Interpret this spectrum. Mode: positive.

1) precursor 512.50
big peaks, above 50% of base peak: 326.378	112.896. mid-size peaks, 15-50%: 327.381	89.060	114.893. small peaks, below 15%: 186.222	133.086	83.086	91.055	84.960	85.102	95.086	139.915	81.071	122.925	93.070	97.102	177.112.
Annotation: Formula: undetermined. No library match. Retention time: 1056 s.

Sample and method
Study organism: Water
This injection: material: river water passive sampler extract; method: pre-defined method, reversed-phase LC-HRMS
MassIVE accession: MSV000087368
